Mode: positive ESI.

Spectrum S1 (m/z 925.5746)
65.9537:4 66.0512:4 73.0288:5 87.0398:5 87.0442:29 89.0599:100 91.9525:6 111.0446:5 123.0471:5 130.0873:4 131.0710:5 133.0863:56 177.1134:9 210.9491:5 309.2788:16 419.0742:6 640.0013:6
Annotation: Small ions: 89.0599 C4H9O2+, 87.0442 C4H7O2+. Formula: undetermined. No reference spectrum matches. RT 141 s. Collision energy 27.5.

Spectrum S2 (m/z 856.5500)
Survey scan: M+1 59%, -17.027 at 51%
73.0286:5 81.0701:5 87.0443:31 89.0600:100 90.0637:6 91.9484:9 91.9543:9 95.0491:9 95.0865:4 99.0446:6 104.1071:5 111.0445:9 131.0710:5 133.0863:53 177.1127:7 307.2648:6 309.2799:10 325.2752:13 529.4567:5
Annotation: Small ions: 89.0600 C4H9O2+, 87.0443 C4H7O2+, 81.0701 C6H9+. Formula: undetermined. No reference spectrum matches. RT 138 s. Collision energy 27.5.

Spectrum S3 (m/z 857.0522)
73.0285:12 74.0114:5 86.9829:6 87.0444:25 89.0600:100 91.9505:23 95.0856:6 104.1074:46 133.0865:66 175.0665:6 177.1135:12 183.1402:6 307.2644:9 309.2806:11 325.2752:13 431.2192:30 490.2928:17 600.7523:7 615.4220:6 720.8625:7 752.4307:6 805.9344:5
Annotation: Small ions: 104.1074 C5H14NO+, 95.0856 C7H11+, 89.0600 C4H9O2+, 87.0444 C4H7O2+, 73.0285 C3H5O2+. Formula: undetermined. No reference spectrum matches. The spectrum may be mixed. RT 140 s. Collision energy 27.5.

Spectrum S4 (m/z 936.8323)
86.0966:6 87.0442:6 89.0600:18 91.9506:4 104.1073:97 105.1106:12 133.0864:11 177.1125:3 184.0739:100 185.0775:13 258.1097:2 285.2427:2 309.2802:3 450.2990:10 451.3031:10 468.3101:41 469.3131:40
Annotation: Small ions: 104.1073 C5H14NO+, 89.0600 C4H9O2+, 87.0442 C4H7O2+, 86.0966 C5H12N+. Formula: undetermined. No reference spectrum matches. RT 140 s. Collision energy 27.5.

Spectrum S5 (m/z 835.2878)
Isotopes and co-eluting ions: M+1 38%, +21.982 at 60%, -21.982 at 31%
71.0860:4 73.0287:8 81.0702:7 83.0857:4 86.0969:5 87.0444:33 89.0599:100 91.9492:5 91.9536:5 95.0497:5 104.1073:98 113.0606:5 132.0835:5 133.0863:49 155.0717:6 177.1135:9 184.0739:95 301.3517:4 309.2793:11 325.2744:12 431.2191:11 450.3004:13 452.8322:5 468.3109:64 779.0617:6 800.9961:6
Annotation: Small ions: 104.1073 C5H14NO+, 89.0599 C4H9O2+, 87.0444 C4H7O2+, 81.0702 C6H9+, 73.0287 C3H5O2+. Formula: undetermined. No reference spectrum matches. RT 138 s. Collision energy 27.5.

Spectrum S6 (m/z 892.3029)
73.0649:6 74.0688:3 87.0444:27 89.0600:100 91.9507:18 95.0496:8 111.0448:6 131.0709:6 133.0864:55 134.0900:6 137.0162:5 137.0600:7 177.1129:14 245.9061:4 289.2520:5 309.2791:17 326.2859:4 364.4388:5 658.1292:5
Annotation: Small ions: 89.0600 C4H9O2+, 87.0444 C4H7O2+. Formula: undetermined. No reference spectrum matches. RT 140 s. Collision energy 27.5.

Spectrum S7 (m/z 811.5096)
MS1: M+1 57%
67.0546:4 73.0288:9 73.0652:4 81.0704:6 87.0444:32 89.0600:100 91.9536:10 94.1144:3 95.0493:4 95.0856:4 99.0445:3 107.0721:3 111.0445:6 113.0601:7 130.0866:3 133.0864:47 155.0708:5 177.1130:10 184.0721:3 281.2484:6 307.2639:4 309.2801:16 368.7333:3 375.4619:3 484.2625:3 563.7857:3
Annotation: Small ions: 89.0600 C4H9O2+, 87.0444 C4H7O2+, 81.0704 C6H9+, 73.0288 C3H5O2+. Formula: undetermined. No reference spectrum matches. RT 140 s. Collision energy 27.5.

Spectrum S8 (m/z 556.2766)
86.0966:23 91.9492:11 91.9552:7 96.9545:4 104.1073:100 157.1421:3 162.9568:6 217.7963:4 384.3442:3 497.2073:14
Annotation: Likely the lipid LPC 18:3 (C26H48NO7P, [M+K]+). Confidence 0.73. RT 138 s. Collision energy 27.5.
Peak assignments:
86.0966 = C5H12N+
104.1073 = C5H14NO+
162.9568 = C2H5KO4P+
497.2073 = C23H39KO7P+ (C3H9N lost)

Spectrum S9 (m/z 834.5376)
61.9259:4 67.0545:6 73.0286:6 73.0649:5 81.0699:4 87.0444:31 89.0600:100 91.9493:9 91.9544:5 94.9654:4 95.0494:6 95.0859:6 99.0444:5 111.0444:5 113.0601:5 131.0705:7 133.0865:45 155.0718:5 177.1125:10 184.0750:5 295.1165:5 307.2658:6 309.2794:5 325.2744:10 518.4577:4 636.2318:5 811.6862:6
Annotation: Small ions: 95.0859 C7H11+, 89.0600 C4H9O2+, 87.0444 C4H7O2+, 73.0286 C3H5O2+, 67.0545 C5H7+. Formula: undetermined. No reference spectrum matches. RT 138 s. Collision energy 27.5.

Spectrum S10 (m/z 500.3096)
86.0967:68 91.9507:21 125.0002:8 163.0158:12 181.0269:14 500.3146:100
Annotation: Tentative composition C26H47NO6P+. This ion alone may not settle the call. Confidence 0.54. RT 139 s. Collision energy 27.5.
Peak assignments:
86.0967 = C5H12N+
125.0002 = C2H6O4P+
163.0158 = C5H8O4P+
181.0269 = C5H10O5P+
500.3146 = C26H47NO6P+ precursor

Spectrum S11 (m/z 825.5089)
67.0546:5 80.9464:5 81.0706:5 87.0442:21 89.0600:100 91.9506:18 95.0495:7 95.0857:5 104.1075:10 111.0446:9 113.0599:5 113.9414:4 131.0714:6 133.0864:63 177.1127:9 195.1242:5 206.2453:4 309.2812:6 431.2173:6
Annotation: Small ions: 104.1075 C5H14NO+, 89.0600 C4H9O2+, 87.0442 C4H7O2+, 67.0546 C5H7+. Formula: undetermined. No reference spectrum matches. The spectrum may be mixed. RT 141 s. Collision energy 27.5.

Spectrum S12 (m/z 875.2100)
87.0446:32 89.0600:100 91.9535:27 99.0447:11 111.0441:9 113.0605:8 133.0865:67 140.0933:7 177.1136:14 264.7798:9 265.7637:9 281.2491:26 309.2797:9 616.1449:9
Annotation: Small ions: 89.0600 C4H9O2+, 87.0446 C4H7O2+. Formula: undetermined. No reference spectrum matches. RT 141 s. Collision energy 27.5.

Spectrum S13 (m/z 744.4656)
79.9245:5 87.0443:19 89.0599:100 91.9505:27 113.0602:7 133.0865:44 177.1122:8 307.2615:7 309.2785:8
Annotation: Small ions: 89.0599 C4H9O2+, 87.0443 C4H7O2+. Formula: undetermined. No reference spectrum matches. RT 141 s. Collision energy 27.5.

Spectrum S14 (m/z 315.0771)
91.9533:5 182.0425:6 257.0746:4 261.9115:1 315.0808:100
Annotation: Tentative composition C10H16N2NaO8+. Confidence 0.63. RT 141 s. Collision energy 27.5.
Structure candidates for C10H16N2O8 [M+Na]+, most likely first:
EDTA, O=C(O)CN(CCN(CC(=O)O)CC(=O)O)CC(=O)O: 32%
something else: 68%
Peak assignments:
182.0425 = C6H9NNaO4+ (C4H7NO4 lost)
257.0746 = C8H14N2NaO6+ (C2H2O2 lost)
315.0808 = C10H16N2NaO8+ precursor

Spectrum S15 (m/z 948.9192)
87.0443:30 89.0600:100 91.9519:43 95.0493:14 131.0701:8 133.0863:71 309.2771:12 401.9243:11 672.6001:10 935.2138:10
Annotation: Small ions: 89.0600 C4H9O2+, 87.0443 C4H7O2+. Formula: undetermined. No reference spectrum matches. RT 141 s. Collision energy 27.5.

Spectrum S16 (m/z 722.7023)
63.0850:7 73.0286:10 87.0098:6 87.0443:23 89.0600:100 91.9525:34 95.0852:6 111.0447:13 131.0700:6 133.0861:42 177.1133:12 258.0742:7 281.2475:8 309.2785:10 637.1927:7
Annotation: Small ions: 89.0600 C4H9O2+, 87.0443 C4H7O2+, 73.0286 C3H5O2+. Formula: undetermined. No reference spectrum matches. The spectrum may be mixed. RT 143 s. Collision energy 27.5.

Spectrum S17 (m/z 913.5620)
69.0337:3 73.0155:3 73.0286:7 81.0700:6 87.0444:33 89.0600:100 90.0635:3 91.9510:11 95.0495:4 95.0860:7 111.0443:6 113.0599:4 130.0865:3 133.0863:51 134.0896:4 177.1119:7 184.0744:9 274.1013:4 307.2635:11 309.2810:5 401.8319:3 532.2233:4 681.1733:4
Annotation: Small ions: 95.0860 C7H11+, 89.0600 C4H9O2+, 87.0444 C4H7O2+, 81.0700 C6H9+, 73.0286 C3H5O2+. Formula: undetermined. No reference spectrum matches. The spectrum may be mixed. RT 141 s. Collision energy 27.5.

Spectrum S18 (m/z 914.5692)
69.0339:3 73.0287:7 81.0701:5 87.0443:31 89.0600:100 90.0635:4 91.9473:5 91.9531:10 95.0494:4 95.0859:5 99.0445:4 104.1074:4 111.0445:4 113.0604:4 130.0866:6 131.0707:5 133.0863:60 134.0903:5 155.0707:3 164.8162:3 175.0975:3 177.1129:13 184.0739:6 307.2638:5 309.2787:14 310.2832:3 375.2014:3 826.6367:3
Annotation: Small ions: 89.0600 C4H9O2+, 87.0443 C4H7O2+, 73.0287 C3H5O2+. Formula: undetermined. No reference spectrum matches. RT 143 s. Collision energy 27.5.

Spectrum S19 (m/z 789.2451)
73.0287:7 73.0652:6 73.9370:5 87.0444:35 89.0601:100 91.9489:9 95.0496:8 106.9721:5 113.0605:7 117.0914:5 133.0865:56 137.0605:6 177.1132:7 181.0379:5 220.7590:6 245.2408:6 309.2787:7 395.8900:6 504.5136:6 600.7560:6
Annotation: Small ions: 89.0601 C4H9O2+, 87.0444 C4H7O2+, 73.0287 C3H5O2+. Formula: undetermined. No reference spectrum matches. RT 140 s. Collision energy 27.5.

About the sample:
Source: Mus musculus
Instrument: Thermo Q Exactive Orbitrap
Treatment: vehicle
Medium: linoleic acid-enriched diet
Material: blood plasma
Sample: diet: LA; chromatography: Reversed phase; Thermo Acclaim C30 (150 x 2.1mm,3um); sample source: Plasma
Study: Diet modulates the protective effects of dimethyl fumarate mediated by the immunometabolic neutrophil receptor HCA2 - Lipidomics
